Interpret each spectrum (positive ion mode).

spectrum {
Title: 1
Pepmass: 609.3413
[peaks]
123.0410 (116)
123.0810 (44)
137.0582 (50) C6H10NaO2+
163.0768 (53) C10H11O2+
165.0520 (45) C7H10NaO3+
173.0750 (165)
179.1069 (42) C11H15O2+
191.0719 (42)
193.0841 (43) C9H14NaO3+
197.0781 (72) C8H14NaO4+
209.0779 (39)
237.1093 (54)
255.1186 (53) C20H15+
271.1120 (47) C20H15O+
295.1154 (51) C13H20NaO6+
311.1495 (51) C16H23O6+
323.1414 (74)
329.1540 (50) C23H21O2+
341.1586 (67) C15H26NaO7+
363.1755 (42)
607.3187 (79)
609.3419 (1000) C34H50NaO8+ (precursor)
}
Best ion formula, uncertain: C34H50NaO8+. Confidence 0.55. Eluted at 476 s.

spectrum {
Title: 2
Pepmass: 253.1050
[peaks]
67.0525 (256)
88.0762 (363)
95.0840 (236)
100.0785 (256)
102.0934 (978)
109.0999 (772)
111.0791 (212) C5H12NaO+ loss of C6H6O4
116.1081 (610)
119.0840 (225)
123.0812 (824)
130.1268 (322)
131.0867 (217) C10H11+ loss of CH7NaO5
133.1013 (269) C10H13+ loss of CH5NaO5
137.0599 (261) C8H9O2+ loss of C3H9NaO3
137.0948 (1000) C7H14NaO+ loss of C4H4O4
137.1337 (225)
172.9904 (217)
177.1247 (223)
191.1824 (228)
193.0858 (659) C11H13O3+ loss of H5NaO2
201.0893 (209)
251.1241 (412)
}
Best ion formula, uncertain: C11H18NaO5+. Confidence 0.74. Eluted at 497 s.

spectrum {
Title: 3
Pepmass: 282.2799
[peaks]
69.0699 (367) C5H9+
79.0557 (316)
81.0712 (590)
83.0858 (760) C6H11+ loss of C12H25NO
86.0606 (351) C4H8NO+ loss of C14H28
93.0695 (319) C7H9+ loss of C11H27NO
95.0858 (604) C7H11+ loss of C11H25NO
97.0650 (503) C6H9O+ loss of C12H27N
97.1010 (1000) C7H13+ loss of C11H23NO
100.0755 (585) C5H10NO+ loss of C13H26
107.0861 (708) C8H11+ loss of C10H25NO
109.1016 (414) C8H13+ loss of C10H23NO
111.0816 (483) C7H11O+ loss of C11H25N
121.1022 (585) C9H13+ loss of C9H23NO
135.1175 (877) C10H15+ loss of C8H21NO
139.1120 (276) C9H15O+ loss of C9H21N
149.1327 (448) C11H17+ loss of C7H19NO
153.1287 (312) C10H17O+ loss of C8H19N
163.1494 (312)
240.2686 (525) C16H34N+ loss of C2H2O
247.2431 (381) C18H31+ loss of H2O + NH3
282.2795 (601) C18H36NO+ (precursor)
}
Tentatively the lipid FA 18:1 amide (C18H35NO, [M+H]+). Confidence 0.51. Eluted at 505 s.

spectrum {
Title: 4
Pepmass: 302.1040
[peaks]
79.0546 (70) C6H7+
81.0702 (38)
91.0555 (106)
93.0703 (265) C7H9+
95.0862 (33)
105.0702 (48) C8H9+ loss of C9H11NS2
107.0860 (249) C8H11+ loss of C9H9NS2
108.0877 (43)
123.0786 (22)
135.1166 (117) C10H15+ loss of C7H5NS2
136.0198 (22)
136.1171 (21)
137.0957 (21)
166.9881 (25)
167.9940 (1000) C7H6NS2+ loss of C10H14
168.9976 (109)
169.9894 (56)
}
Best ion formula, uncertain: C17H20NS2+. Confidence 0.58. Eluted at 522 s.

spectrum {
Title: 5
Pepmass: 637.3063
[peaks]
147.1171 (75) C11H15+
239.0475 (47) C11H12O4P+
295.1109 (35)
337.0246 (341) C11H15O8P2+
338.0271 (45)
393.0875 (400) C15H23O8P2+
394.0905 (61)
469.1179 (82) C21H27O8P2+ loss of C12H24
525.1807 (410) C25H35O8P2+ loss of C8H16
526.1843 (119)
581.2433 (1000) C29H43O8P2+ loss of C4H8
582.2466 (344)
583.2477 (77)
637.3058 (292) C33H51O8P2+ (precursor)
}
Best ion formula, uncertain: C33H51O8P2+. Confidence 0.58. Eluted at 523 s.
Chance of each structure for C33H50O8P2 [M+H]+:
CC(C)(C)c1ccc(OP2(=O)OCC3(CO2)COP(=O)(Oc2ccc(C(C)(C)C)cc2C(C)(C)C)OC3)c(C(C)(C)C)c1 (0.47)
other (0.53)

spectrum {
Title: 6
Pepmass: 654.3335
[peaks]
123.0414 (185)
137.0580 (125)
179.0703 (82) C10H11O3+
183.0609 (70)
197.0792 (74)
209.0783 (107)
223.0965 (73) C12H15O4+
237.1091 (73)
297.1337 (69)
311.1472 (78)
323.1468 (68)
337.0232 (131)
351.1774 (91)
379.1732 (71)
393.0871 (226) C15H23O8P2+
525.1844 (313)
581.2437 (1000) C29H43O8P2+ loss of C4H11N
582.2436 (319)
583.2491 (99)
637.3056 (635) C33H51O8P2+ loss of NH3
638.3106 (256)
639.3110 (85)
}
Best ion formula, uncertain: C33H54NO8P2+. The call may need more than this one scan. Confidence 0.69. Eluted at 524 s.
Chance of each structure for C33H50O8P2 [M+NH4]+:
CC(C)(C)c1ccc(OP2(=O)OCC3(CO2)COP(=O)(Oc2ccc(C(C)(C)C)cc2C(C)(C)C)OC3)c(C(C)(C)C)c1 (0.34)
other (0.66)

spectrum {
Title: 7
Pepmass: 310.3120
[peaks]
72.0468 (155)
83.0855 (63) C6H11+
93.0700 (55) C7H9+
95.0835 (68)
100.0744 (71)
102.0929 (61)
107.0866 (51) C8H11+
114.0935 (48)
121.1009 (70) C9H13+ loss of C11H27NO
123.0421 (103)
123.1157 (70)
127.0773 (59)
128.1075 (63) C7H14NO+ loss of C13H26
135.1172 (49) C10H15+ loss of C10H25NO
142.1232 (124) C8H16NO+ loss of C12H24
179.0691 (80)
181.0870 (110)
237.1107 (139)
240.2325 (51) C15H30NO+ loss of C5H10
256.2647 (1000) C16H34NO+ loss of C4H6
257.2693 (82)
310.3119 (706) C20H40NO+ (precursor)
}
C20H40NO+; most likely C20H39NO as [M+H]+. No structure assigned. Confidence 0.80. Eluted at 553 s.
Chance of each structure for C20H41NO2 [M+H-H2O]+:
(2-amino-2-methylpropyl) hexadecanoate, CCCCCCCCCCCCCCCC(=O)OCC(C)(C)N (0.09)
other (0.91)

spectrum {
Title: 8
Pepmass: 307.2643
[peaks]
67.0533 (271)
81.0705 (897) C6H9+
82.0741 (158)
93.0707 (298) C7H9+
95.0859 (1000) C7H11+
96.0887 (163)
109.1015 (402) C8H13+ loss of C12H22O2
123.1163 (177) C9H15+ loss of C11H20O2
131.0854 (227) C10H11+ loss of C10H24O2
133.1030 (185)
135.1170 (205) C10H15+ loss of C10H20O2
145.1044 (205)
149.1321 (167) C11H17+ loss of C9H18O2
173.1313 (158)
179.0674 (192)
193.0857 (165)
249.1105 (255)
251.1268 (161)
261.2220 (260) C18H29O+ loss of C2H6O
305.1359 (205)
305.1703 (194)
307.2646 (161) C20H35O2+ (precursor)
}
The ion is C20H35O2+. A better scan would help confirm this. Confidence 0.97. Eluted at 561 s.

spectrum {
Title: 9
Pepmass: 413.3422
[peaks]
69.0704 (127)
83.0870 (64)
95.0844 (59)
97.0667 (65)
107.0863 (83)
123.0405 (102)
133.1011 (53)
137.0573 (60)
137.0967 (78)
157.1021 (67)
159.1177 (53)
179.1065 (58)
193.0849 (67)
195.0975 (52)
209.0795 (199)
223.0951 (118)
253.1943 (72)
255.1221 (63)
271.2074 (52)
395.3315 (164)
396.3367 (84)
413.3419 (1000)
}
Best ion formula, uncertain: C28H45O2+. Eluted at 563 s.

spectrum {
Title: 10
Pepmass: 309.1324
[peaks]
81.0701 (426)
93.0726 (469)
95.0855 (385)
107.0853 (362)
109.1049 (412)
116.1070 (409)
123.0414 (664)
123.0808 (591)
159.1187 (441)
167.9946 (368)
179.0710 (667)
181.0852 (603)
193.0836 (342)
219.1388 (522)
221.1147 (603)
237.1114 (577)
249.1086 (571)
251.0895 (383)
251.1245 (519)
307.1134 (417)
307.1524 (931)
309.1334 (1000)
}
Best ion formula, uncertain: C14H22NaO6+. The call may need more than this one scan. Eluted at 566 s.

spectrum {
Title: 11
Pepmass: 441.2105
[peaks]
97.0655 (163) C6H9O+
121.0638 (182)
123.0426 (1000)
137.0575 (302) C6H10NaO2+
137.0970 (149) C9H13O+
165.0909 (182) C10H13O2+
177.0908 (177) C11H13O2+
179.0675 (217) C8H12NaO3+
179.1068 (169) C11H15O2+
181.0850 (224) C8H14NaO3+
183.0648 (143) C9H11O4+
195.1003 (231) C9H16NaO3+
197.0797 (200) C8H14NaO4+
209.0779 (153)
237.1095 (387) C11H18NaO4+
251.1301 (174)
253.1041 (212)
255.1214 (208) C11H20NaO5+ loss of C9H14O4
267.1231 (195) C14H19O5+ loss of C6H15NaO4
283.1164 (195) C12H20NaO6+ loss of C8H14O3
295.1512 (184) C14H24NaO5+ loss of C6H10O4
439.2314 (180)
}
C20H34NaO9+; most likely C20H34O9 as [M+Na]+. No structure assigned. Confidence 0.83. Eluted at 571 s.

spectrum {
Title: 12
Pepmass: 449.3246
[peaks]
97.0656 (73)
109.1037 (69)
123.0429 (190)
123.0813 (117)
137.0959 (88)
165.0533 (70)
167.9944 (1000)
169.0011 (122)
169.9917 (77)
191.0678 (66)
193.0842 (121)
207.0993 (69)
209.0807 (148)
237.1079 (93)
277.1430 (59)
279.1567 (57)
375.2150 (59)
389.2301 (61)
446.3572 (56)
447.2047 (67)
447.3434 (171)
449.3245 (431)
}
Small ions: 97.0656 C6H9O+. Eluted at 572 s.

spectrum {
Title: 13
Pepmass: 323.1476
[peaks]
88.0778 (174)
95.0856 (291) C7H11+
108.0610 (175)
108.0902 (191)
109.1005 (216) C8H13+
121.1031 (164)
133.0995 (182)
165.0881 (197)
177.0881 (171)
181.0841 (300) C8H14NaO3+ loss of C7H10O3
191.0688 (285) C9H12NaO3+ loss of C6H12O3
193.0863 (300) C11H13O3+ loss of C4H11NaO3
209.0791 (438) C9H14NaO4+ loss of C6H10O2
235.1313 (767) C12H20NaO3+ loss of C3H4O3
249.1100 (150) C12H18NaO4+ loss of C3H6O2
251.0877 (274)
265.1055 (517) C12H18NaO5+ loss of C3H6O
284.2936 (215)
321.1374 (382)
321.1679 (215)
321.2025 (269)
323.1466 (1000) C15H24NaO6+ (precursor)
}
Best ion formula, uncertain: C15H24NaO6+. Confidence 0.53. Eluted at 582 s.

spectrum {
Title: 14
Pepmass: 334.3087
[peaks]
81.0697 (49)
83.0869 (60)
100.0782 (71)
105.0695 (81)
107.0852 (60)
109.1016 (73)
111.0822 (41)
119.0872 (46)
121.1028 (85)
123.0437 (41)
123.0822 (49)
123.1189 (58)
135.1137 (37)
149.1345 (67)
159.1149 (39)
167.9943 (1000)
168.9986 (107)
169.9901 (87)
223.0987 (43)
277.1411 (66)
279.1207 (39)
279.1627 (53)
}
Small ions: 109.1016 C8H13+, 107.0852 C8H11+, 105.0695 C8H9+. Eluted at 585 s.

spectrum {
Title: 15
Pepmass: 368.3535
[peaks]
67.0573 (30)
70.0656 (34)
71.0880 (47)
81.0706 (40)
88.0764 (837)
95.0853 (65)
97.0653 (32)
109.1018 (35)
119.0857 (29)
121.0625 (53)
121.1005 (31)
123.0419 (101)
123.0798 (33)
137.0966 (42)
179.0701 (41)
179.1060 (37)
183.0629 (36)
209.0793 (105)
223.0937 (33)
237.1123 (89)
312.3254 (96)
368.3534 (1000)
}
Candidate ion formulas, none certain: C23H46NO2+, score 0.50. The first would be C23H45NO2 as [M+H]+. Under C23H46NO2+: fragment formulas: 137.0966 C9H13O+, 109.1018 C8H13+, 95.0853 C7H11+, 88.0764 C4H10NO+, 81.0706 C6H9+, 70.0656 C4H8N+. Eluted at 591 s.

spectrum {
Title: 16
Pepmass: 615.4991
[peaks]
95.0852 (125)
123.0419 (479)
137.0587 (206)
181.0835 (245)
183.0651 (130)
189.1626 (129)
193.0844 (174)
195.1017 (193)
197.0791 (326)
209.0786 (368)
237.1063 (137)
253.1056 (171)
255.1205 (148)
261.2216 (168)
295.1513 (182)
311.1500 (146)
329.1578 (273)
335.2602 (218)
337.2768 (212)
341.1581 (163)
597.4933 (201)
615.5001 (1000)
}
Best ion formula, uncertain: C39H67O5+. A better scan would help confirm this. Eluted at 592 s.

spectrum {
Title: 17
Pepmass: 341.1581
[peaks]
97.0651 (435) C6H9O+
109.0999 (234)
111.0433 (219)
111.0836 (231)
121.0621 (287) C6H10NaO+
121.1019 (270) C9H13+
123.0415 (568)
123.0804 (449)
137.0578 (243) C6H10NaO2+
167.0707 (212) C9H11O3+ loss of C6H15NaO4
179.0687 (194) C8H12NaO3+ loss of C7H14O4
181.0854 (375)
183.0620 (432)
193.0840 (213) C9H14NaO3+ loss of C6H12O4
209.0786 (1000) C9H14NaO4+ loss of C6H12O3
210.0846 (249)
221.1140 (182)
237.1093 (216)
284.2934 (782)
338.3385 (246)
339.3481 (545)
341.1534 (374)
}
Best ion formula, uncertain: C15H26NaO7+. This ion alone may not settle the call. Confidence 0.76. Eluted at 594 s.

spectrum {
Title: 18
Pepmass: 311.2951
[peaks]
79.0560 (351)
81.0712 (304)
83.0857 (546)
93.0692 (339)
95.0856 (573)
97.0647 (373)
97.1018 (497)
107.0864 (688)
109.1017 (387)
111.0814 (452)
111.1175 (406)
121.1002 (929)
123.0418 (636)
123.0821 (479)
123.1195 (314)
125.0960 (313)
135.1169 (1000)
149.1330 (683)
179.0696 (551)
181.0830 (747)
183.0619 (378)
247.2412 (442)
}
C20H39O2+; most likely C20H38O2 as [M+H]+. No structure assigned. Eluted at 606 s.

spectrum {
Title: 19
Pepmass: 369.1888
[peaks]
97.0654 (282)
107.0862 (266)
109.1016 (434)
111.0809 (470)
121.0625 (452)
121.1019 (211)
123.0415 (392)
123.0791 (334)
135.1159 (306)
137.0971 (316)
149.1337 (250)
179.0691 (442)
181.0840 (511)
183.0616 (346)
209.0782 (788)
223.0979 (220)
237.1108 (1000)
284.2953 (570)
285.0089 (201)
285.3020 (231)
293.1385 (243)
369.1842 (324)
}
Small ions: 137.0971 C9H13O+, 121.1019 C9H13+, 111.0809 C7H11O+, 109.1016 C8H13+, 107.0862 C8H11+, 97.0654 C6H9O+. Eluted at 614 s.

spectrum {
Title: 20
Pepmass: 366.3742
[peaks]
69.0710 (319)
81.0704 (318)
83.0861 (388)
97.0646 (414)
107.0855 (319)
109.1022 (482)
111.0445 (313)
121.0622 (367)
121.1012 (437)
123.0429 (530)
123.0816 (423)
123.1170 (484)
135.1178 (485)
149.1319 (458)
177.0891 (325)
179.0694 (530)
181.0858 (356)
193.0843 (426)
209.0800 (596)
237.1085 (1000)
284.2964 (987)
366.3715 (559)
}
Small ions: 135.1178 C10H15+, 123.1170 C9H15+, 121.1012 C9H13+, 111.0445 C6H7O2+, 109.1022 C8H13+, 107.0855 C8H11+, 83.0861 C6H11+, 81.0704 C6H9+. Eluted at 615 s.

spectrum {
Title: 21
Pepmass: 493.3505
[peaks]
95.0858 (182) C7H11+
97.0648 (175) C6H9O+
109.1021 (497) C8H13+
123.0414 (323)
123.0798 (266)
123.1193 (194)
137.0582 (220) C6H10NaO2+
137.0956 (180) C9H13O+
151.1478 (178) C11H19+
179.1059 (162)
181.0840 (171) C8H14NaO3+
193.0838 (198) C9H14NaO3+
195.0984 (192)
237.1107 (178) C11H18NaO4+
243.1610 (194)
249.1089 (170)
251.1259 (223) C12H20NaO4+
265.1058 (174) C12H18NaO5+
265.1394 (181)
355.2817 (184) C19H40NaO4+ loss of C8H10O2
383.3177 (315) C23H43O4+ loss of C4H7NaO2
493.3514 (1000) C27H50NaO6+ (precursor)
}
Best ion formula, uncertain: C27H50NaO6+. Confidence 0.53. Eluted at 618 s.

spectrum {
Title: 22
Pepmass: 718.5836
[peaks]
123.0423 (81)
137.0579 (29)
184.0752 (80)
197.0787 (38)
209.0798 (28)
211.0947 (33)
237.1121 (32)
266.2856 (105) C18H36N+
272.2602 (91) C16H34NO2+
282.2805 (89) C18H36NO+
284.2946 (178) C18H38NO+
285.3000 (31)
306.2795 (1000) C20H36NO+
307.2843 (247)
313.2749 (74) C19H37O3+
341.1593 (30)
520.5123 (62) C34H66NO2+ loss of C6H14O7
538.5208 (737) C34H68NO3+ loss of C6H12O6
539.5236 (264)
540.5280 (52)
556.5298 (166) C34H70NO4+ loss of C6H10O5
557.5346 (62)
}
Tentatively the lipid HexCer 34:0;O3 (C40H79NO9, [M+H]+). Confidence 0.60. Eluted at 623 s.

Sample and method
Source given for the study: food metagenome
MS platform: maXis
Preparation in this study: Ethanol extraction; C18 reversed-phase UHPLC; Bruker maXis Impact QTOF, positive polarity, LC-MS and LC-MS/MS.
Study design: Untargeted metabolomics of food samples from an Amazonian community along an urbanization gradient, compared with foods from a New York setting. Foods were extracted in ethanol and profiled by LC-MS/MS; no intervention design.
This injection: setting: Amazon food; material: food; extract: ethanol; method: C18 RP-UHPLC, maXis Impact, positive mode; food: Cheese pastry
Study: UrbanizationGradient Foods
